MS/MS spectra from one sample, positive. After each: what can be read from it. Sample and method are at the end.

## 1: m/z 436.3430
m/z: 57.0708; h: 9; ion: C4H9+ | m/z: 71.0864; h: 17; ion: C5H11+ | m/z: 88.1128; h: 7 | m/z: 149.0236; h: 100; ion: C8H5O3+ | m/z: 150.0271; h: 3 | m/z: 167.0342; h: 12; ion: C8H7O4+ | m/z: 279.1601; h: 3
Assignment: Likely formula C26H42O4 ([M+NH4]+, ion C26H46NO4+). Likely class: Benzene and substituted derivatives. Confidence 0.92. RT = 755 s.
Ranked candidates for C26H42O4 [M+NH4]+: 0.11 Dinonyl phthalate, CCCCCCCCCOC(=O)c1ccccc1C(=O)OCCCCCCCCC | 0.05 Octyl decyl phthalate, CCCCCCCCCCOC(=O)c1ccccc1C(=O)OCCCCCCCC | 0.04 1-O-heptyl 2-O-undecyl benzene-1,2-dicarboxylate, CCCCCCCCCCCOC(=O)c1ccccc1C(=O)OCCCCCCC | 0.03 bis(2-ethylheptyl) benzene-1,2-dicarboxylate, CCCCCC(CC)COC(=O)c1ccccc1C(=O)OCC(CC)CCCCC | 0.77 other

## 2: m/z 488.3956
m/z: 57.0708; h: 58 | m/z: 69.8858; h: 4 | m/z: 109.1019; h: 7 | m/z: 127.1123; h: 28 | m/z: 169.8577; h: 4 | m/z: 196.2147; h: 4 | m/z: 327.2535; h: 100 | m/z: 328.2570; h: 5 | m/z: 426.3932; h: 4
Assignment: Best ion formula, uncertain: C27H54NO6+. RT = 613 s

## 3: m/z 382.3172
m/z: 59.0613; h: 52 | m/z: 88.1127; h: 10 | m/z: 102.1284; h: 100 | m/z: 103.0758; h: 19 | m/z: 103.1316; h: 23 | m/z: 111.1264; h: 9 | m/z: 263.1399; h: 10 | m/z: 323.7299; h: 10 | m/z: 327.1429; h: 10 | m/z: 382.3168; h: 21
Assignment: Low-mass fragments fit 103.0758 C5H11O2+, 102.1284 C6H16N+, 88.1127 C5H14N+. No confident formula. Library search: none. RT = 648 s

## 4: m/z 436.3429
m/z: 57.0708; h: 8; ion: C4H9+ | m/z: 71.0863; h: 13; ion: C5H11+ | m/z: 88.1129; h: 2 | m/z: 149.0235; h: 100; ion: C8H5O3+ | m/z: 150.0268; h: 2 | m/z: 167.0341; h: 18; ion: C8H7O4+
Assignment: Likely formula C26H42O4 ([M+NH4]+, ion C26H46NO4+). Likely class: Benzene and substituted derivatives. Confidence 0.93. RT = 681 s.
Ranked candidates for C26H42O4 [M+NH4]+: 0.11 Dinonyl phthalate, CCCCCCCCCOC(=O)c1ccccc1C(=O)OCCCCCCCCC | 0.05 Octyl decyl phthalate, CCCCCCCCCCOC(=O)c1ccccc1C(=O)OCCCCCCCC | 0.04 1-O-heptyl 2-O-undecyl benzene-1,2-dicarboxylate, CCCCCCCCCCCOC(=O)c1ccccc1C(=O)OCCCCCCC | 0.03 bis(2-ethylheptyl) benzene-1,2-dicarboxylate, CCCCCC(CC)COC(=O)c1ccccc1C(=O)OCC(CC)CCCCC | 0.77 other

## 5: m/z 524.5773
m/z: 58.0661; h: 42; ion: C3H8N+ | m/z: 238.1186; h: 6 | m/z: 268.3012; h: 15; ion: C18H38N+ | m/z: 296.3308; h: 32 | m/z: 300.3257; h: 8 | m/z: 524.5782; h: 100; ion: C35H74NO+ (precursor)
Assignment: Best ion formula, uncertain: C35H74NO+. Confidence 0.89. RT = 638 s.
Ranked candidates: 0.11 3-dotriacontoxypropan-1-amine, CCCCCCCCCCCCCCCCCCCCCCCCCCCCCCCCOCCCN as [M+H]+ | 0.05 ethyl-heptadecyl-hexadecyl-hydroxyazanium, CCCCCCCCCCCCCCCCC[N+](O)(CC)CCCCCCCCCCCCCCCC as [M]+ | 0.04 N-heptadecyl-N-octadecylhydroxylamine, CCCCCCCCCCCCCCCCCCN(O)CCCCCCCCCCCCCCCCC as [M+H]+ | 0.03 dihexadecyl-hydroxy-propylazanium, CCCCCCCCCCCCCCCC[N+](O)(CCC)CCCCCCCCCCCCCCCC as [M]+ | 0.77 other

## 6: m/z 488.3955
m/z: 57.0708; h: 64; ion: C4H9+ | m/z: 67.0554; h: 5; ion: C5H7+ | m/z: 109.1018; h: 6; ion: C8H13+ | m/z: 127.1121; h: 55; ion: C8H15O+ | m/z: 132.8734; h: 4 | m/z: 236.0906; h: 5 | m/z: 327.2533; h: 100 | m/z: 346.0026; h: 5
Assignment: Best ion formula, uncertain: C27H54NO6+. RT = 686 s

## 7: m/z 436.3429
m/z: 57.0708; h: 3 | m/z: 71.0863; h: 14; ion: C5H11+ | m/z: 88.1129; h: 6 | m/z: 149.0237; h: 100; ion: C8H5O3+ | m/z: 150.0274; h: 3 | m/z: 167.0343; h: 13; ion: C8H7O4+ | m/z: 279.1591; h: 3
Assignment: Likely formula C26H42O4 ([M+NH4]+, ion C26H46NO4+). Likely class: Benzene and substituted derivatives. Confidence 0.93. RT = 738 s.
Ranked candidates for C26H42O4 [M+NH4]+: 0.11 Dinonyl phthalate, CCCCCCCCCOC(=O)c1ccccc1C(=O)OCCCCCCCCC | 0.05 Octyl decyl phthalate, CCCCCCCCCCOC(=O)c1ccccc1C(=O)OCCCCCCCC | 0.04 1-O-heptyl 2-O-undecyl benzene-1,2-dicarboxylate, CCCCCCCCCCCOC(=O)c1ccccc1C(=O)OCCCCCCC | 0.03 bis(2-ethylheptyl) benzene-1,2-dicarboxylate, CCCCCC(CC)COC(=O)c1ccccc1C(=O)OCC(CC)CCCCC | 0.77 other

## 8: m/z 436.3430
m/z: 57.0709; h: 8; ion: C4H9+ | m/z: 71.0864; h: 14; ion: C5H11+ | m/z: 88.1129; h: 5 | m/z: 149.0237; h: 100; ion: C8H5O3+ | m/z: 150.0271; h: 5 | m/z: 167.0343; h: 17; ion: C8H7O4+ | m/z: 279.1594; h: 3
Assignment: Likely formula C26H42O4 ([M+NH4]+, ion C26H46NO4+). Likely class: Benzene and substituted derivatives. Confidence 0.93. RT = 645 s.
Ranked candidates for C26H42O4 [M+NH4]+: 0.11 Dinonyl phthalate, CCCCCCCCCOC(=O)c1ccccc1C(=O)OCCCCCCCCC | 0.05 Octyl decyl phthalate, CCCCCCCCCCOC(=O)c1ccccc1C(=O)OCCCCCCCC | 0.04 1-O-heptyl 2-O-undecyl benzene-1,2-dicarboxylate, CCCCCCCCCCCOC(=O)c1ccccc1C(=O)OCCCCCCC | 0.03 bis(2-ethylheptyl) benzene-1,2-dicarboxylate, CCCCCC(CC)COC(=O)c1ccccc1C(=O)OCC(CC)CCCCC | 0.77 other

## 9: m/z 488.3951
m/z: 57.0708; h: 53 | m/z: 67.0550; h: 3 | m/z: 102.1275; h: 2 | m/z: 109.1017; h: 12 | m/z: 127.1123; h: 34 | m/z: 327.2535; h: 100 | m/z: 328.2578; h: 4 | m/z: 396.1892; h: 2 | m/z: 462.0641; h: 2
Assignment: Best ion formula, uncertain: C27H54NO6+. RT = 642 s

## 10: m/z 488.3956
m/z: 57.0708; h: 53; ion: C4H9+ | m/z: 65.9980; h: 4 | m/z: 109.1020; h: 5; ion: C8H13+ | m/z: 127.1123; h: 49; ion: C8H15O+ | m/z: 130.0928; h: 5 | m/z: 180.8896; h: 4 | m/z: 321.2196; h: 5 | m/z: 327.2533; h: 100
Assignment: Best ion formula, uncertain: C27H54NO6+. RT = 726 s

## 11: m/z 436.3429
m/z: 57.0708; h: 7; ion: C4H9+ | m/z: 71.0864; h: 14; ion: C5H11+ | m/z: 149.0236; h: 100; ion: C8H5O3+ | m/z: 167.0342; h: 16; ion: C8H7O4+
Assignment: Likely formula C26H42O4 ([M+NH4]+, ion C26H46NO4+). Likely class: Benzene and substituted derivatives. Confidence 0.93. RT = 618 s.
Ranked candidates for C26H42O4 [M+NH4]+: 0.11 Dinonyl phthalate, CCCCCCCCCOC(=O)c1ccccc1C(=O)OCCCCCCCCC | 0.05 Octyl decyl phthalate, CCCCCCCCCCOC(=O)c1ccccc1C(=O)OCCCCCCCC | 0.04 1-O-heptyl 2-O-undecyl benzene-1,2-dicarboxylate, CCCCCCCCCCCOC(=O)c1ccccc1C(=O)OCCCCCCC | 0.03 bis(2-ethylheptyl) benzene-1,2-dicarboxylate, CCCCCC(CC)COC(=O)c1ccccc1C(=O)OCC(CC)CCCCC | 0.77 other

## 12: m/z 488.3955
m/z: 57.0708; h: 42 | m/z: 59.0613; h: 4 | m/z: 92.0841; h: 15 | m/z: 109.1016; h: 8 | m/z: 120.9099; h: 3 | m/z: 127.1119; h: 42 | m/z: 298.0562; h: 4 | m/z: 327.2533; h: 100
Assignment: Best ion formula, uncertain: C27H54NO6+. RT = 763 s

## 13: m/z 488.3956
m/z: 57.0707; h: 60; ion: C4H9+ | m/z: 109.1017; h: 9; ion: C8H13+ | m/z: 127.1121; h: 45; ion: C8H15O+ | m/z: 221.8898; h: 5 | m/z: 244.7462; h: 4 | m/z: 293.2301; h: 5 | m/z: 327.2536; h: 100; ion: C19H35O4+ (loss of C8H19NO2) | m/z: 329.3615; h: 6 | m/z: 406.0506; h: 5
Assignment: Best ion formula, uncertain: C27H54NO6+. RT = 753 s

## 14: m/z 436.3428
m/z: 57.0707; h: 8; ion: C4H9+ | m/z: 71.0863; h: 17; ion: C5H11+ | m/z: 88.1127; h: 5 | m/z: 149.0236; h: 100; ion: C8H5O3+ | m/z: 150.0269; h: 4 | m/z: 167.0343; h: 15; ion: C8H7O4+ | m/z: 279.1590; h: 4
Assignment: Likely formula C26H42O4 ([M+NH4]+, ion C26H46NO4+). Likely class: Benzene and substituted derivatives. Confidence 0.93. RT = 654 s.
Ranked candidates for C26H42O4 [M+NH4]+: 0.11 Dinonyl phthalate, CCCCCCCCCOC(=O)c1ccccc1C(=O)OCCCCCCCCC | 0.05 Octyl decyl phthalate, CCCCCCCCCCOC(=O)c1ccccc1C(=O)OCCCCCCCC | 0.04 1-O-heptyl 2-O-undecyl benzene-1,2-dicarboxylate, CCCCCCCCCCCOC(=O)c1ccccc1C(=O)OCCCCCCC | 0.03 bis(2-ethylheptyl) benzene-1,2-dicarboxylate, CCCCCC(CC)COC(=O)c1ccccc1C(=O)OCC(CC)CCCCC | 0.77 other

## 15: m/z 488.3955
m/z: 57.0707; h: 48; ion: C4H9+ | m/z: 59.0614; h: 4 | m/z: 92.0843; h: 11 | m/z: 102.1280; h: 5 | m/z: 111.0327; h: 5 | m/z: 115.8899; h: 5 | m/z: 127.1120; h: 42; ion: C8H15O+ | m/z: 222.7820; h: 5 | m/z: 327.2539; h: 100; ion: C19H35O4+ (loss of C8H19NO2) | m/z: 328.2584; h: 5
Assignment: Best ion formula, uncertain: C27H54NO6+. RT = 623 s

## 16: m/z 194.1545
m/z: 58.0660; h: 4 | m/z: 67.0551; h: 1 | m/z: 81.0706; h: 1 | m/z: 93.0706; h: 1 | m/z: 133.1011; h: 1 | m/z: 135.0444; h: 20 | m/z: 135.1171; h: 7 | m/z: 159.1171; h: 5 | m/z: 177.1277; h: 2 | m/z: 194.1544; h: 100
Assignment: Likely formula C12H19NO ([M+H]+, ion C12H20NO+). RT = 621 s

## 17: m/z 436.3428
m/z: 57.0708; h: 8; ion: C4H9+ | m/z: 71.0863; h: 18; ion: C5H11+ | m/z: 88.1127; h: 7 | m/z: 149.0236; h: 100; ion: C8H5O3+ | m/z: 150.0271; h: 3 | m/z: 167.0339; h: 15; ion: C8H7O4+ | m/z: 279.1602; h: 3
Assignment: Likely formula C26H42O4 ([M+NH4]+, ion C26H46NO4+). Likely class: Benzene and substituted derivatives. Confidence 0.92. RT = 701 s.
Ranked candidates for C26H42O4 [M+NH4]+: 0.11 Dinonyl phthalate, CCCCCCCCCOC(=O)c1ccccc1C(=O)OCCCCCCCCC | 0.05 Octyl decyl phthalate, CCCCCCCCCCOC(=O)c1ccccc1C(=O)OCCCCCCCC | 0.04 1-O-heptyl 2-O-undecyl benzene-1,2-dicarboxylate, CCCCCCCCCCCOC(=O)c1ccccc1C(=O)OCCCCCCC | 0.03 bis(2-ethylheptyl) benzene-1,2-dicarboxylate, CCCCCC(CC)COC(=O)c1ccccc1C(=O)OCC(CC)CCCCC | 0.77 other

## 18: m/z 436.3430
m/z: 57.0708; h: 8; ion: C4H9+ | m/z: 71.0864; h: 16; ion: C5H11+ | m/z: 88.1128; h: 4 | m/z: 113.1329; h: 2 | m/z: 149.0236; h: 100; ion: C8H5O3+ | m/z: 150.0268; h: 5 | m/z: 167.0342; h: 16; ion: C8H7O4+ | m/z: 279.1593; h: 4
Assignment: Likely formula C26H42O4 ([M+NH4]+, ion C26H46NO4+). Likely class: Benzene and substituted derivatives. Confidence 0.93. RT = 636 s.
Ranked candidates for C26H42O4 [M+NH4]+: 0.11 Dinonyl phthalate, CCCCCCCCCOC(=O)c1ccccc1C(=O)OCCCCCCCCC | 0.05 Octyl decyl phthalate, CCCCCCCCCCOC(=O)c1ccccc1C(=O)OCCCCCCCC | 0.04 1-O-heptyl 2-O-undecyl benzene-1,2-dicarboxylate, CCCCCCCCCCCOC(=O)c1ccccc1C(=O)OCCCCCCC | 0.03 bis(2-ethylheptyl) benzene-1,2-dicarboxylate, CCCCCC(CC)COC(=O)c1ccccc1C(=O)OCC(CC)CCCCC | 0.77 other

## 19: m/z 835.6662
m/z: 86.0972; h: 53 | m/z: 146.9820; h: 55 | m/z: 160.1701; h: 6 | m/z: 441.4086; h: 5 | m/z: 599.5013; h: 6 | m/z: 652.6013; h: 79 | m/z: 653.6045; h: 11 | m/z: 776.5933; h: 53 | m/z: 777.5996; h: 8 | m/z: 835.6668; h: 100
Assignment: The ion is C47H93N2NaO6P+. RT = 673 s

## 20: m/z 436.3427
m/z: 57.0709; h: 6; ion: C4H9+ | m/z: 71.0863; h: 15; ion: C5H11+ | m/z: 88.1129; h: 4 | m/z: 92.0907; h: 3 | m/z: 149.0235; h: 100; ion: C8H5O3+ | m/z: 150.0270; h: 4 | m/z: 167.0342; h: 15; ion: C8H7O4+ | m/z: 279.1588; h: 4
Assignment: Likely formula C26H42O4 ([M+NH4]+, ion C26H46NO4+). Likely class: Benzene and substituted derivatives. Confidence 0.93. RT = 672 s.
Ranked candidates for C26H42O4 [M+NH4]+: 0.11 Dinonyl phthalate, CCCCCCCCCOC(=O)c1ccccc1C(=O)OCCCCCCCCC | 0.05 Octyl decyl phthalate, CCCCCCCCCCOC(=O)c1ccccc1C(=O)OCCCCCCCC | 0.04 1-O-heptyl 2-O-undecyl benzene-1,2-dicarboxylate, CCCCCCCCCCCOC(=O)c1ccccc1C(=O)OCCCCCCC | 0.03 bis(2-ethylheptyl) benzene-1,2-dicarboxylate, CCCCCC(CC)COC(=O)c1ccccc1C(=O)OCC(CC)CCCCC | 0.77 other

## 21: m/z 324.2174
m/z: 149.0237; h: 100; ion: C8H5O3+ (loss of C10H25NO) | m/z: 205.0861; h: 10
Assignment: Tentatively 2-O-(3-methylbutyl) 1-O-pentyl benzene-1,2-dicarboxylate, CCCCCOC(=O)c1ccccc1C(=O)OCCC(C)C or a related isomer (C18H26O4, [M+NH4]+). Likely class: Benzene and substituted derivatives. Confidence 0.51. RT = 701 s

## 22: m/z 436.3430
m/z: 57.0708; h: 7; ion: C4H9+ | m/z: 71.0863; h: 15; ion: C5H11+ | m/z: 88.1129; h: 5 | m/z: 149.0236; h: 100; ion: C8H5O3+ | m/z: 150.0270; h: 2 | m/z: 167.0342; h: 14; ion: C8H7O4+ | m/z: 279.1602; h: 3
Assignment: Likely formula C26H42O4 ([M+NH4]+, ion C26H46NO4+). Likely class: Benzene and substituted derivatives. Confidence 0.92. RT = 709 s.
Ranked candidates for C26H42O4 [M+NH4]+: 0.11 Dinonyl phthalate, CCCCCCCCCOC(=O)c1ccccc1C(=O)OCCCCCCCCC | 0.05 Octyl decyl phthalate, CCCCCCCCCCOC(=O)c1ccccc1C(=O)OCCCCCCCC | 0.04 1-O-heptyl 2-O-undecyl benzene-1,2-dicarboxylate, CCCCCCCCCCCOC(=O)c1ccccc1C(=O)OCCCCCCC | 0.03 bis(2-ethylheptyl) benzene-1,2-dicarboxylate, CCCCCC(CC)COC(=O)c1ccccc1C(=O)OCC(CC)CCCCC | 0.77 other

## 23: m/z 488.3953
m/z: 57.0707; h: 57; ion: C4H9+ | m/z: 104.1055; h: 4 | m/z: 109.1012; h: 5; ion: C8H13+ | m/z: 127.1121; h: 48; ion: C8H15O+ | m/z: 327.2538; h: 100; ion: C19H35O4+ (loss of C8H19NO2) | m/z: 328.2555; h: 5
Assignment: Best ion formula, uncertain: C27H54NO6+. RT = 716 s

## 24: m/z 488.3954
m/z: 57.0707; h: 56; ion: C4H9+ | m/z: 67.0550; h: 5; ion: C5H7+ | m/z: 109.1017; h: 7; ion: C8H13+ | m/z: 127.1122; h: 50; ion: C8H15O+ | m/z: 270.0092; h: 4 | m/z: 271.7759; h: 4 | m/z: 284.0295; h: 3 | m/z: 309.0732; h: 3 | m/z: 321.8973; h: 3 | m/z: 327.2536; h: 100; ion: C19H35O4+ (loss of C8H19NO2)
Assignment: Best ion formula, uncertain: C27H54NO6+. RT = 665 s

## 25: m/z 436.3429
m/z: 57.0708; h: 8; ion: C4H9+ | m/z: 71.0864; h: 18; ion: C5H11+ | m/z: 88.1128; h: 9 | m/z: 149.0236; h: 100; ion: C8H5O3+ | m/z: 150.0272; h: 7 | m/z: 167.0341; h: 20; ion: C8H7O4+ | m/z: 279.1606; h: 3
Assignment: Likely formula C26H42O4 ([M+NH4]+, ion C26H46NO4+). Likely class: Benzene and substituted derivatives. Confidence 0.92. RT = 747 s.
Ranked candidates for C26H42O4 [M+NH4]+: 0.11 Dinonyl phthalate, CCCCCCCCCOC(=O)c1ccccc1C(=O)OCCCCCCCCC | 0.05 Octyl decyl phthalate, CCCCCCCCCCOC(=O)c1ccccc1C(=O)OCCCCCCCC | 0.04 1-O-heptyl 2-O-undecyl benzene-1,2-dicarboxylate, CCCCCCCCCCCOC(=O)c1ccccc1C(=O)OCCCCCCC | 0.03 bis(2-ethylheptyl) benzene-1,2-dicarboxylate, CCCCCC(CC)COC(=O)c1ccccc1C(=O)OCC(CC)CCCCC | 0.77 other

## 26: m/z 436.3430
m/z: 57.0708; h: 6; ion: C4H9+ | m/z: 71.0864; h: 19; ion: C5H11+ | m/z: 88.1128; h: 10 | m/z: 92.0838; h: 2 | m/z: 113.1329; h: 2 | m/z: 149.0236; h: 100; ion: C8H5O3+ | m/z: 150.0272; h: 3 | m/z: 167.0344; h: 15; ion: C8H7O4+ | m/z: 279.1598; h: 2
Assignment: Likely formula C26H42O4 ([M+NH4]+, ion C26H46NO4+). Likely class: Benzene and substituted derivatives. Confidence 0.92. RT = 720 s.
Ranked candidates for C26H42O4 [M+NH4]+: 0.11 Dinonyl phthalate, CCCCCCCCCOC(=O)c1ccccc1C(=O)OCCCCCCCCC | 0.05 Octyl decyl phthalate, CCCCCCCCCCOC(=O)c1ccccc1C(=O)OCCCCCCCC | 0.04 1-O-heptyl 2-O-undecyl benzene-1,2-dicarboxylate, CCCCCCCCCCCOC(=O)c1ccccc1C(=O)OCCCCCCC | 0.03 bis(2-ethylheptyl) benzene-1,2-dicarboxylate, CCCCCC(CC)COC(=O)c1ccccc1C(=O)OCC(CC)CCCCC | 0.77 other

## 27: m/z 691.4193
m/z: 77.9235; h: 5 | m/z: 164.9689; h: 5 | m/z: 301.1412; h: 58 | m/z: 413.2673; h: 100; ion: C24H38NaO4+ | m/z: 414.2709; h: 11 | m/z: 535.7283; h: 7
Assignment: Likely formula C40H60O8 ([M+Na]+, ion C40H60NaO8+). Confidence 0.83. RT = 752 s

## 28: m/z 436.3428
m/z: 57.0708; h: 6; ion: C4H9+ | m/z: 71.0864; h: 15; ion: C5H11+ | m/z: 88.1127; h: 3 | m/z: 149.0236; h: 100; ion: C8H5O3+ | m/z: 150.0271; h: 6 | m/z: 167.0340; h: 14; ion: C8H7O4+ | m/z: 279.1588; h: 3
Assignment: Likely formula C26H42O4 ([M+NH4]+, ion C26H46NO4+). Likely class: Benzene and substituted derivatives. Confidence 0.93. RT = 663 s.
Ranked candidates for C26H42O4 [M+NH4]+: 0.11 Dinonyl phthalate, CCCCCCCCCOC(=O)c1ccccc1C(=O)OCCCCCCCCC | 0.05 Octyl decyl phthalate, CCCCCCCCCCOC(=O)c1ccccc1C(=O)OCCCCCCCC | 0.04 1-O-heptyl 2-O-undecyl benzene-1,2-dicarboxylate, CCCCCCCCCCCOC(=O)c1ccccc1C(=O)OCCCCCCC | 0.03 bis(2-ethylheptyl) benzene-1,2-dicarboxylate, CCCCCC(CC)COC(=O)c1ccccc1C(=O)OCC(CC)CCCCC | 0.77 other

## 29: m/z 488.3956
m/z: 57.0708; h: 58; ion: C4H9+ | m/z: 67.0555; h: 5; ion: C5H7+ | m/z: 106.0399; h: 5 | m/z: 109.1016; h: 9; ion: C8H13+ | m/z: 127.1121; h: 53; ion: C8H15O+ | m/z: 327.2533; h: 100 | m/z: 328.2559; h: 7 | m/z: 348.2943; h: 4 | m/z: 447.3344; h: 4
Assignment: Best ion formula, uncertain: C27H54NO6+. RT = 706 s

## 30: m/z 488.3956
m/z: 57.0708; h: 57; ion: C4H9+ | m/z: 92.0835; h: 7 | m/z: 95.1181; h: 4 | m/z: 106.0893; h: 4 | m/z: 109.1015; h: 5; ion: C8H13+ | m/z: 127.1121; h: 44; ion: C8H15O+ | m/z: 317.3464; h: 5 | m/z: 321.0778; h: 4 | m/z: 327.2539; h: 100; ion: C19H35O4+ (loss of C8H19NO2) | m/z: 328.2572; h: 5
Assignment: Best ion formula, uncertain: C27H54NO6+. RT = 735 s

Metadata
Organism: Homo sapiens
Sample metadata: material: plasma; method: positive mode (ESI+); extract: chloroform/methanol (2:1)
Study: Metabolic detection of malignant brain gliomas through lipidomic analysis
